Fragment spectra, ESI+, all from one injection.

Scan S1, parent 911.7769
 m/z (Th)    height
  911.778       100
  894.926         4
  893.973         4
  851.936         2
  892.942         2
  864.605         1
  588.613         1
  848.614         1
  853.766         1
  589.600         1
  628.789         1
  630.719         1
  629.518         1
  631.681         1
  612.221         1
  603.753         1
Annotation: Ion formula probably C57H103N2O6+. Another ion of the same compound would help confirm this. Eluted at 1614 s.

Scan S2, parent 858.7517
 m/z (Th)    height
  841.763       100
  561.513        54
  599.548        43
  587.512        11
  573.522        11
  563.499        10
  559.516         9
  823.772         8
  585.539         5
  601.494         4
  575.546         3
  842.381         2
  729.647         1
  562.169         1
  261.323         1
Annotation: Ion formula probably C54H100NO6+. Eluted at 1618 s.

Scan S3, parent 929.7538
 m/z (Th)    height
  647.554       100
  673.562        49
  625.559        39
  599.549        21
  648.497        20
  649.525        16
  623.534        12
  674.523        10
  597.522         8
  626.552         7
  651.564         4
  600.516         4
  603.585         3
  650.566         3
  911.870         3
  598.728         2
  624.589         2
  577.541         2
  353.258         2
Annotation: Ion formula C59H102NaO6+; adduct and structure open. This scan alone may not settle the call. Eluted at 1648 s.

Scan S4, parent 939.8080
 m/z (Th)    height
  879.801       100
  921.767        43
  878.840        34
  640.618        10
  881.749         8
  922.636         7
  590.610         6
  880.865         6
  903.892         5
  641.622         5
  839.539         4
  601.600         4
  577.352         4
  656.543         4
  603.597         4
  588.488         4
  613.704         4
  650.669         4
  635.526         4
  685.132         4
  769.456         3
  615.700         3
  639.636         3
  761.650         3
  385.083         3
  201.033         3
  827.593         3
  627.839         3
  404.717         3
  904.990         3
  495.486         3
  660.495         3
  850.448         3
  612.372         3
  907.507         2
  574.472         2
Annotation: Ion formula probably C59H107N2O6+. Another ion of the same compound would help confirm this. Estimated probability 0.51. Eluted at 1635 s.
Assigned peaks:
- 601.600: C40H77N2O+
- 879.801: C58H105NO4+•

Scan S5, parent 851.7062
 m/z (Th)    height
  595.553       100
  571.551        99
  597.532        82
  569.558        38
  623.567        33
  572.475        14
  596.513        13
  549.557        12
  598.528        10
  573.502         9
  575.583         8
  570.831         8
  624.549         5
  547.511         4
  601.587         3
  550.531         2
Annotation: Ion formula C53H96NaO6+; adduct and structure open. This scan alone may not settle the call. Eluted at 1627 s.

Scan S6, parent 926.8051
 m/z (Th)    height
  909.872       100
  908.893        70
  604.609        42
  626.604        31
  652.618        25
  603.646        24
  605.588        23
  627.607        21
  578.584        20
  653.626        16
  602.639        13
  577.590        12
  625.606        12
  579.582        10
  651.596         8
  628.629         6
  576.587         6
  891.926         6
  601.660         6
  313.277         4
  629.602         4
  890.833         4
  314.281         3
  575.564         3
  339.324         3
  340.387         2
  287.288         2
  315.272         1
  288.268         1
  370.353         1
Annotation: Ion formula C59H106NO6+; adduct and structure open. What was isolated is the M+2 isotope of that ion. Eluted at 1648 s.

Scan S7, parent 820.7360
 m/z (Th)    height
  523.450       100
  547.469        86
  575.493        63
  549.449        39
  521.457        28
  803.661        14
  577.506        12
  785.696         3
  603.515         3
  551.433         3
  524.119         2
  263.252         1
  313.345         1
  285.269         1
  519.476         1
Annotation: Ion formula C51H98NO6+; adduct and structure open. Eluted at 1631 s.

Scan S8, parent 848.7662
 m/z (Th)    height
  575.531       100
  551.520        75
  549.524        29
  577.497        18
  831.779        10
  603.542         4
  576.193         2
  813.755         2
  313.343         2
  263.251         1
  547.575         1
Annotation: Ion formula C53H102NO6+; adduct and structure open. This scan alone may not settle the call. Eluted at 1662 s.

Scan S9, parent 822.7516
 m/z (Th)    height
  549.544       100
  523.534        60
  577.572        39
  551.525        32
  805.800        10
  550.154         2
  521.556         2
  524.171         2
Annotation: Ion formula probably C51H100NO6+. This scan alone may not settle the call. Eluted at 1655 s.

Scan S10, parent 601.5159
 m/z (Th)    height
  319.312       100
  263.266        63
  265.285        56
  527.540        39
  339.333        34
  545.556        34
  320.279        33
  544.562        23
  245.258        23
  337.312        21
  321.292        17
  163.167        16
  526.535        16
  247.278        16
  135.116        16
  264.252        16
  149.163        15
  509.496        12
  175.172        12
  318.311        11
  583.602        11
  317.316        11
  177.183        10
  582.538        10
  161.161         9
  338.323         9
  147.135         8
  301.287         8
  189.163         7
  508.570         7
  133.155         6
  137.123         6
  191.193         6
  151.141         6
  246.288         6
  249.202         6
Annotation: Ion formula probably C39H69O4+. This scan alone may not settle the call. Much of the strong signal is not assigned to this ion. Eluted at 1635 s.

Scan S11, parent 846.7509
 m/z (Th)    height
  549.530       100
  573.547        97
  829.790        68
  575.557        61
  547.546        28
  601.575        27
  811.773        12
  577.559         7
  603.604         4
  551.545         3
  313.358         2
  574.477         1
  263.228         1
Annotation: Ion formula probably C53H100NO6+. Eluted at 1633 s.

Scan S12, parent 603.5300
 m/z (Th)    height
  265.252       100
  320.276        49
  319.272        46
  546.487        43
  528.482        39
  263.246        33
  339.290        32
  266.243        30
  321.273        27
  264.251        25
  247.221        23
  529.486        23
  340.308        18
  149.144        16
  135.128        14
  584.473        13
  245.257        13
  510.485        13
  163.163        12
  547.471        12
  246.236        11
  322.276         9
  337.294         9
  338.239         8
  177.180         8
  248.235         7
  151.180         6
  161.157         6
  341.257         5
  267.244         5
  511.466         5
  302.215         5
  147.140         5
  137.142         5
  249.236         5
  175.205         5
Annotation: Ion formula C39H71O4+; adduct and structure open. This scan alone may not settle the call. Eluted at 1661 s.

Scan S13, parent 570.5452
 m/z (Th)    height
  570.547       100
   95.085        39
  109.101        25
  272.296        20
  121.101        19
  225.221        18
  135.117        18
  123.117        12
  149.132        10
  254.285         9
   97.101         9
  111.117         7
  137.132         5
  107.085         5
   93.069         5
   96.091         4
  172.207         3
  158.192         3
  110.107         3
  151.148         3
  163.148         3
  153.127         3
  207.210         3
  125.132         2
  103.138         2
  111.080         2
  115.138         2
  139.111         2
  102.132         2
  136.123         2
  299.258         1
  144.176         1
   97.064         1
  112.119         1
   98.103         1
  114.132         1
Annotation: By mass alone: 163.148 C12H19+, 153.127 C10H17O+, 151.148 C11H19+, 149.132 C11H17+, 137.132 C10H17+, 135.117 C10H15+, 125.132 C9H17+, 123.117 C9H15+, 121.101 C9H13+, 111.117 C8H15+, 109.101 C8H13+, 107.085 C8H11+, 97.101 C7H13+, 95.085 C7H11+, 93.069 C7H9+. Formula: undetermined. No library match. Eluted at 1652 s.

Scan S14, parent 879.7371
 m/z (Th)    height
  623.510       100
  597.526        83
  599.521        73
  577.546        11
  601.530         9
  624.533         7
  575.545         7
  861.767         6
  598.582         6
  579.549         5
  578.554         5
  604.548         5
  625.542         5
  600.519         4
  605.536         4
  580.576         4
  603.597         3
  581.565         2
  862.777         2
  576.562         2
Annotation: Ion formula C55H100NaO6+; adduct and structure open. This scan alone may not settle the call. Eluted at 1659 s.

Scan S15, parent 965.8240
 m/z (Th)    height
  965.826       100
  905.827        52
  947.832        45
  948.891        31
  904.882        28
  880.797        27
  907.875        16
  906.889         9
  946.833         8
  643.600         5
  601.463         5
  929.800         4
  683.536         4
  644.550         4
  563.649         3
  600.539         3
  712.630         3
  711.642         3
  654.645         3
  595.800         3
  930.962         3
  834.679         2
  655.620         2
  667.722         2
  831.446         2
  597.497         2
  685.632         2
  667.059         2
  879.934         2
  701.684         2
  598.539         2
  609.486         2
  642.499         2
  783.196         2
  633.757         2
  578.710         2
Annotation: Ion formula probably C61H109N2O6+. Another ion of the same compound would help confirm this. Eluted at 1651 s.

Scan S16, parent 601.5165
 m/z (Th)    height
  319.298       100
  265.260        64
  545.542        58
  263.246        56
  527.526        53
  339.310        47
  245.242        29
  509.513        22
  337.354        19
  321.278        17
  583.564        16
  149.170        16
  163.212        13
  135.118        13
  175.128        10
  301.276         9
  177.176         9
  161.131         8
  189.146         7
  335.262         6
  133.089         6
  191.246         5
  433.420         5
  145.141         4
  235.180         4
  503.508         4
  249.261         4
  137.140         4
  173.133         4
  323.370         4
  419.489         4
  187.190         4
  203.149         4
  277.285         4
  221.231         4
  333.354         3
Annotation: Ion formula probably C39H69O4+. Much of the strong signal is not assigned to this ion. Eluted at 1658 s.

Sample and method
Organism: Homo sapiens
Instrument: LTQ Velos ETD
Method: LC-MS/MS lipidomics positive mode
Clinical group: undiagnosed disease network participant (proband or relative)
Material: blood plasma
Dataset: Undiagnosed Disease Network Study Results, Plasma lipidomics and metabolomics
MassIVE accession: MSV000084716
